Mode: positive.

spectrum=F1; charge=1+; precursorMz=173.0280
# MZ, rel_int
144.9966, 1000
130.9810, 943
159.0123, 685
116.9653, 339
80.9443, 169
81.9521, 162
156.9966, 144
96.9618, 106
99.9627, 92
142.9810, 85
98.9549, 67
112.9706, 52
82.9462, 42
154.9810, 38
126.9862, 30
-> Likely inorganic or metal-containing ion. Confidence 0.80. Retention 1065 s.

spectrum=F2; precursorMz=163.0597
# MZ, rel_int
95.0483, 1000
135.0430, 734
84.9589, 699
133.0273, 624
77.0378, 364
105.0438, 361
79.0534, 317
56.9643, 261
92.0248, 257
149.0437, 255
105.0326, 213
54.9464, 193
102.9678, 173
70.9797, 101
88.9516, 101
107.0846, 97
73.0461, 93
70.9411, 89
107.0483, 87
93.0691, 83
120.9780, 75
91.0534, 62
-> Tentative composition C6H11O5+. This ion alone may not settle the call. Retention 1067 s.

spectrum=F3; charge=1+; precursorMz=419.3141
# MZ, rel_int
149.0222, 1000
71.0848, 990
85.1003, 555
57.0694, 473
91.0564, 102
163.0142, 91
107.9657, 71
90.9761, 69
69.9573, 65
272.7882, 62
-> Tentative formulas, best first: C26H43O4+, score 0.72. The first would be C26H42O4 as [M+H]+. Under C26H43O4+: main product ions: 149.0222 C8H5O3+, 85.1003 C6H13+, 71.0848 C5H11+, 57.0694 C4H9+. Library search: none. Retention 1067 s.

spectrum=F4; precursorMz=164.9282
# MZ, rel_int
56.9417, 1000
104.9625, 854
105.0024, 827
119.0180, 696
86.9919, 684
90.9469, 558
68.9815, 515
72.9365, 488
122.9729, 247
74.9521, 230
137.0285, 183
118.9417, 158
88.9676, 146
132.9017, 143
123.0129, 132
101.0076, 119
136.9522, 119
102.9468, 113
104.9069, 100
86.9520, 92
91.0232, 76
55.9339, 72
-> Precursor loses CH4O to 132.9017, C2H4O2 to 104.9069. Formula: undetermined. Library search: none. Retention 1066 s.

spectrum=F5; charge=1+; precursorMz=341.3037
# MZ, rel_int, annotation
91.0565, 1000, 
57.0694, 613, C4H9+
71.0849, 379, C5H11+
341.3037, 373, C21H41O3+ precursor
105.0721, 293, 
95.0847, 186, C7H11+
85.1004, 185, C6H13+
57.0330, 172, C3H5O+
73.0462, 128, 
81.0691, 116, C6H9+
69.0692, 88, C5H9+
83.0847, 84, C6H11+
109.1002, 80, C8H13+
55.0538, 76, C4H7+
67.0537, 74, C5H7+
97.1003, 63, C7H13+
93.0355, 42, 
123.1156, 38, 
111.1158, 32, 
285.2770, 30, 
-> The ion is C21H41O3+. Likely class: Glycerolipids. Confidence 1.00. Retention 1065 s.

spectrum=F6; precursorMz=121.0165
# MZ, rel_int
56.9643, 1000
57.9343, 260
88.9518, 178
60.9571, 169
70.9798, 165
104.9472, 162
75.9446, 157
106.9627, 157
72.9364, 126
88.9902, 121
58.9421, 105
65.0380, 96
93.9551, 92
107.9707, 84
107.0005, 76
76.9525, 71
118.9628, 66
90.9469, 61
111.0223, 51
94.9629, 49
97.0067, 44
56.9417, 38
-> Likely inorganic or metal-containing ion. Confidence 0.80. Retention 1064 s.

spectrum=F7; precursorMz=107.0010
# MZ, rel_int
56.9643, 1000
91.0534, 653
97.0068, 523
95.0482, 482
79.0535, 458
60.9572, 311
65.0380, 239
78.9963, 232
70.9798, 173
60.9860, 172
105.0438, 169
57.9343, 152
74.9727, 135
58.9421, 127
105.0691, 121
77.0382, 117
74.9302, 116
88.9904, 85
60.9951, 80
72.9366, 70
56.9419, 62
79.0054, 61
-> Precursor loses 2 H2O to 70.9798. Formula: undetermined. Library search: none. Retention 1068 s.

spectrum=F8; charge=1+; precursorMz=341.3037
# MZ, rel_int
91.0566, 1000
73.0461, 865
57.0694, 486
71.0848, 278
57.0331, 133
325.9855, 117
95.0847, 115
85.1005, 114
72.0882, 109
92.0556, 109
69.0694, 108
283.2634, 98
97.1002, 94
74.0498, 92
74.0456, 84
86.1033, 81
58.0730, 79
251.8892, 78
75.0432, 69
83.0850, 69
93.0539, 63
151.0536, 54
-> The ion is C21H41O3+. A better scan would help confirm this. Much of the strong signal is not assigned to this ion. Retention 1066 s.

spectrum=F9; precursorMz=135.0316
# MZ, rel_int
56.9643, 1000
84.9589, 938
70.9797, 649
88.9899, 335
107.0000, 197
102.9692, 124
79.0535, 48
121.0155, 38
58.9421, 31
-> Precursor loses C2H4 to 107.0000, C2H6O to 88.9899. Formula: undetermined. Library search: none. Retention 1067 s.

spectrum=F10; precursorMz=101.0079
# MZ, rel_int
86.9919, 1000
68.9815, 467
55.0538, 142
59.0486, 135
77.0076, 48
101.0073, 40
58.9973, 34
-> Likely magnesium adduct ion: MgC2H5O3+. Confidence 0.97. Retention 1065 s.

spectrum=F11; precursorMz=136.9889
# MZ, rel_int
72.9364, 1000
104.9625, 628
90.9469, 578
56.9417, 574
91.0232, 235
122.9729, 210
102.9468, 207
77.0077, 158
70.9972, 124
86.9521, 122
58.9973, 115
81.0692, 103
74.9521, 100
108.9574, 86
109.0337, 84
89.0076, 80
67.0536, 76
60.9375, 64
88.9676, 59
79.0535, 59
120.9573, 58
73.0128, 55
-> Likely iron adduct ion: FeC2H9O3+. Confidence 0.97. Retention 1066 s.

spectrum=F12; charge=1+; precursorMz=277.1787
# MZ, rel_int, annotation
235.1677, 1000, C15H23O2+ (loss of C2H2O)
277.1788, 562, C17H25O3+ precursor
57.0693, 462, C4H9+
179.1057, 228, C11H15O2+ (loss of C6H10O)
93.0690, 117, C7H9+
95.0845, 112, C7H11+
84.9589, 93, 
107.0847, 91, C8H11+
67.0537, 71, C5H7+
105.0693, 71, C8H9+
81.0690, 70, C6H9+
133.0997, 66, C10H13+
134.1659, 64, 
161.1303, 57, C12H17+
115.0953, 57, 
87.8663, 53, 
-> C17H25O3+; most likely C17H24O3 as [M+H]+. No structure assigned. Confidence 0.78. Retention 1067 s.
Structure candidates for C17H24O3 [M+H]+, most likely first: (2,6-ditert-butyl-4-formylphenyl) acetate, CC(=O)Oc1c(C(C)(C)C)cc(C=O)cc1C(C)(C)C (0.20); (2,4-ditert-butyl-6-formylphenyl) acetate, CC(=O)Oc1c(C=O)cc(C(C)(C)C)cc1C(C)(C)C (0.05); (3,6-ditert-butyl-2-formylphenyl) acetate, CC(=O)Oc1c(C(C)(C)C)ccc(C(C)(C)C)c1C=O (0.03); CC(=O)OC=C1C=C(C(C)(C)C)C(=O)C(C(C)(C)C)=C1 (0.03); something else (0.69)

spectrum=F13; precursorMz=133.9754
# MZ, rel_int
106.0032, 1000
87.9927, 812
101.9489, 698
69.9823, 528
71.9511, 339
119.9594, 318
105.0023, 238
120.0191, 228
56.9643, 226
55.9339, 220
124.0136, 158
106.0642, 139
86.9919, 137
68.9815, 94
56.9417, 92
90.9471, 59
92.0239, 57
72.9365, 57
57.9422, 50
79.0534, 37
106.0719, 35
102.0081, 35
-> Precursor loses CH4O to 101.9489. Formula: undetermined. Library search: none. Retention 1068 s.

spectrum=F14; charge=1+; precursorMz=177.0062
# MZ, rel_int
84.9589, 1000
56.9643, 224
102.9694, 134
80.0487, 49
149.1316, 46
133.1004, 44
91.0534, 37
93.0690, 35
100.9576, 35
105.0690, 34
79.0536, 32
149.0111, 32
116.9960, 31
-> Likely calcium adduct ion: CaC4H9O5+. Confidence 0.90. Retention 1068 s.

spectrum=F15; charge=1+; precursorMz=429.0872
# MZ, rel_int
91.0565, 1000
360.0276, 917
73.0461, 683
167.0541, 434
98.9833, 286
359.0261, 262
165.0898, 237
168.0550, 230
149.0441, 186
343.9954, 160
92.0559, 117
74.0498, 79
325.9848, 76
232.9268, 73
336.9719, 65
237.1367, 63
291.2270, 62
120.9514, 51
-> Likely siloxane background ion. A better scan would help confirm this. Confidence 0.93. Retention 1066 s.

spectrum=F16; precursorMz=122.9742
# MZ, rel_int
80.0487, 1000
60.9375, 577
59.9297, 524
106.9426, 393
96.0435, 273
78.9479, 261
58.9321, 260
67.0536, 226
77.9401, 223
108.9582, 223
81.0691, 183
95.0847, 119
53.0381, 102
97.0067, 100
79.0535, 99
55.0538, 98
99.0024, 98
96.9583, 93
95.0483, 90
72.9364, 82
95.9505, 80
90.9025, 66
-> Formula: undetermined. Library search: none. Retention 1065 s.

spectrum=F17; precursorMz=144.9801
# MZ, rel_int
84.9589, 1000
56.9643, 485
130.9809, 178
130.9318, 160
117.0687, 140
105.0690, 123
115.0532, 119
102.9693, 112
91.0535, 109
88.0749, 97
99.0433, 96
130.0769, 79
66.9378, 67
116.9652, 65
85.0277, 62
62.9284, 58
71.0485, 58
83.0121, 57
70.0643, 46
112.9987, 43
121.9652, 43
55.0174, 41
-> Likely inorganic or metal-containing ion. A better scan would help confirm this. Confidence 0.78. Retention 1068 s.

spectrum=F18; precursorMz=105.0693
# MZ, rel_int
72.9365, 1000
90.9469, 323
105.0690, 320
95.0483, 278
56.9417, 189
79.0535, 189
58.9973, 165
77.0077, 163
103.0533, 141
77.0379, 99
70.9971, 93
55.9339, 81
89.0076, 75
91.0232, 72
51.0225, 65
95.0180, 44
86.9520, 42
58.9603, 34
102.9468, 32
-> Tentative composition C8H9+. Much of the strong signal is not assigned to this ion. Retention 1065 s.

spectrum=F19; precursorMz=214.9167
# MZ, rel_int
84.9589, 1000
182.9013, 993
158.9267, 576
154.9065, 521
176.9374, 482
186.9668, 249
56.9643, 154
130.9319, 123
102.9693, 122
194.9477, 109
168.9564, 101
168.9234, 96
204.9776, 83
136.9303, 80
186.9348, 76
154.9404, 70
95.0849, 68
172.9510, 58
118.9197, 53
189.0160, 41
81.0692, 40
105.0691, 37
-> Likely inorganic or metal-containing ion. Confidence 0.80. Retention 1065 s.

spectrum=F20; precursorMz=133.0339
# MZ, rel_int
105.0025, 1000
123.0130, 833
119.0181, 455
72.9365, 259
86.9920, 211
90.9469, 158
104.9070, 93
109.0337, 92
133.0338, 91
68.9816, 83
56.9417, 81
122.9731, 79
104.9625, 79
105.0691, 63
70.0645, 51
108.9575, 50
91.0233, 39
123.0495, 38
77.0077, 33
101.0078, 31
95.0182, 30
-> Likely magnesium adduct ion: MgC3H9O4+. Confidence 0.97. Retention 1066 s.

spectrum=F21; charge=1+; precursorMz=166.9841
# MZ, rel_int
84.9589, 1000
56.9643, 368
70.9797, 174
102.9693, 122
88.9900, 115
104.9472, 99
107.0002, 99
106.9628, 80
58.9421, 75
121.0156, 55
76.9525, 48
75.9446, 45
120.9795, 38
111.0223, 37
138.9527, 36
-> Likely inorganic or metal-containing ion. Confidence 0.80. Retention 1068 s.

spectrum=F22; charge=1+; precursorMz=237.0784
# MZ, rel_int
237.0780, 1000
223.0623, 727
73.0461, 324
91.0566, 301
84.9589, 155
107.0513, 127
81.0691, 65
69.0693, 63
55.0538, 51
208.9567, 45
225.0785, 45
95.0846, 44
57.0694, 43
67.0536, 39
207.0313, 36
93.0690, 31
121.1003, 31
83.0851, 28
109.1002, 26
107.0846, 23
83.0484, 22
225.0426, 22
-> Likely siloxane background ion. Confidence 0.95. Retention 1066 s.

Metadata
Sample origin: Homo sapiens
Mass spectrometer: Orbitrap Fusion Lumos
Study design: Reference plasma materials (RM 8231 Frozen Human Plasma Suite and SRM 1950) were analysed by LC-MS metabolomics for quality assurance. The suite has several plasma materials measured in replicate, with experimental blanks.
Extract: cold ethanol protein precipitation
Material: plasma (NIST SRM 1950)
Method: C18 HSS T3, positive mode
Study: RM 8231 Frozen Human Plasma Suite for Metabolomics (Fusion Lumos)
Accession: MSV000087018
